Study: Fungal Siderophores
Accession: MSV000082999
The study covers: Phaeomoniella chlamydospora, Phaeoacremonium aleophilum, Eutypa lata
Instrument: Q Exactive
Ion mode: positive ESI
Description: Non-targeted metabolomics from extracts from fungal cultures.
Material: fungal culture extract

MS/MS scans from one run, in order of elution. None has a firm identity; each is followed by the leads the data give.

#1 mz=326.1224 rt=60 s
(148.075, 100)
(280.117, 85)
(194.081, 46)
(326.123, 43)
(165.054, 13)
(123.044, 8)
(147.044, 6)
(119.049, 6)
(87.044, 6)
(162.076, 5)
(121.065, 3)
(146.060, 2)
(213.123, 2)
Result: [M+H]+ of C15H19NO7; a weak lead is O=C(O)CCCC(NC(Cc1ccc(O)cc1)C(=O)O)C(=O)O or something close to it. Likely class: Carboxylic acids and derivatives. Confidence 0.58.
Candidates, with the chance of each: O=C(O)CCCC(NC(Cc1ccc(O)cc1)C(=O)O)C(=O)O as [M+H]+: 36%; CC(=O)OC(C)C(NC(Cc1ccc(O)cc1)C(=O)O)C(=O)O as [M+H]+: 4%; N-Fructosyl tyrosine, O=C(O)C(Cc1ccc(O)cc1)NCC1(O)OC(CO)C(O)C1O as [M+H-H2O]+: 3%; not listed: 57%
Fragment ions: m/z 87.044 C4H7O2+; m/z 119.049 C8H7O+; m/z 123.044 C7H7O2+; m/z 147.044 C9H7O2+ (C6H13NO5 lost); m/z 148.075 C9H10NO+ (C6H10O6 lost); m/z 162.076 C6H12NO4+ (C9H8O3 lost); m/z 165.054 C9H9O3+ (C6H11NO4 lost); m/z 194.081 C10H12NO3+ (C5H8O4 lost); m/z 280.117 C14H18NO5+ (CH2O2 lost); m/z 326.123 C15H20NO7+ (precursor)

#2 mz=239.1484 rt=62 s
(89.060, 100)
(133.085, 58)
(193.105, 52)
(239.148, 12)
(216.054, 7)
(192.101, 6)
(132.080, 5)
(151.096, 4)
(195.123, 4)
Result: Likely pentaethylene glycol, OCCOCCOCCOCCOCCO (C10H22O6, [M+H]+). Confidence 0.81.
Candidates for C10H22O6 [M+H]+, with the chance of each: pentaethylene glycol, OCCOCCOCCOCCOCCO: 81%; not listed: 19%
Fragment ions: m/z 89.060 C4H9O2+ (C6H14O4 lost); m/z 151.096 C6H15O4+ (C4H8O2 lost); m/z 239.148 C10H23O6+ (precursor)

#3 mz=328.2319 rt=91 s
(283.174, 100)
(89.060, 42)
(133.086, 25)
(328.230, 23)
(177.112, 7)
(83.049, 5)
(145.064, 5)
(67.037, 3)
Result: [M+NH4]+ of C14H30O7; best candidate, uncertain: CCOCCOCCOCCOCCOCCOCCO. Confidence 0.62.
Candidates for C14H30O7 [M+NH4]+, with the chance of each: CCOCCOCCOCCOCCOCCOCCO: 62%; not listed: 38%
Fragment ions: m/z 83.049 C5H7O+; m/z 89.060 C4H9O2+; m/z 145.064 C10H9O+ (C4H25NO6 lost); m/z 283.174 C12H27O7+ (C2H7N lost); m/z 328.230 C14H34NO7+ (precursor)

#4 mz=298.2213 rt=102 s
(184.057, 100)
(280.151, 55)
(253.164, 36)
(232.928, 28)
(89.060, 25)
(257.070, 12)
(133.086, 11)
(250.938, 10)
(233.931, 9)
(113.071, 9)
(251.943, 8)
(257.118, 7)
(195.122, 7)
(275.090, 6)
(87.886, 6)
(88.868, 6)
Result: Mass differences fit C2H7N to 253.164. Small ions: 89.060 C4H9O2+.

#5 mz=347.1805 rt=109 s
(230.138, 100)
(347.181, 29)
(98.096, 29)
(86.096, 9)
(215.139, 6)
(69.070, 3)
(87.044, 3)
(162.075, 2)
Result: Best ion formula, uncertain: C15H27N2O7+. Confidence 0.61.
Fragment ions: m/z 86.096 C5H12N+; m/z 98.096 C6H12N+; m/z 215.139 C10H19N2O3+ (C5H8O4 lost); m/z 230.138 C11H20NO4+ (C4H7NO3 lost); m/z 347.181 C15H27N2O7+ (precursor)

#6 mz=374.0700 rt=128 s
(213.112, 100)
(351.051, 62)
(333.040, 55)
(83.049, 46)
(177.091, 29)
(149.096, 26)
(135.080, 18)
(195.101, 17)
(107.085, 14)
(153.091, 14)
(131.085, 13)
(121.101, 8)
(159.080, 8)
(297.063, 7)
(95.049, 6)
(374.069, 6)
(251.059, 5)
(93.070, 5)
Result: Small ions: 149.096 C10H13O+, 135.080 C9H11O+, 131.085 C10H11+, 121.101 C9H13+, 107.085 C8H11+, 95.049 C6H7O+, 93.070 C7H9+, 83.049 C5H7O+.

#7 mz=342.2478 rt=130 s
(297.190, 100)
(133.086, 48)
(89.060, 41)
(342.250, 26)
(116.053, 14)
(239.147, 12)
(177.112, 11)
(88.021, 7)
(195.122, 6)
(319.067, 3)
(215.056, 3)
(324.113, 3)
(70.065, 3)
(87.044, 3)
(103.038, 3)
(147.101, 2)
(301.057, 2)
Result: Best ion formula, uncertain: C15H36NO7+. Confidence 0.66.
Candidates for C15H32O7 [M+NH4]+, with the chance of each: CCCOCCOCCOCCOCCOCCOCCO: 19%; CC(C)OCCOCCOCCOCCOCCOCCO: 10%; not listed: 71%
Fragment ions: m/z 89.060 C4H9O2+; m/z 195.122 C8H19O5+ (C7H17NO2 lost); m/z 297.190 C13H29O7+ (C2H7N lost); m/z 342.250 C15H36NO7+ (precursor)

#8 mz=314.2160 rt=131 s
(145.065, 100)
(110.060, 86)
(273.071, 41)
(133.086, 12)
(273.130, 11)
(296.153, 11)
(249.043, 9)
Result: Small ions: 110.060 C6H8NO+.
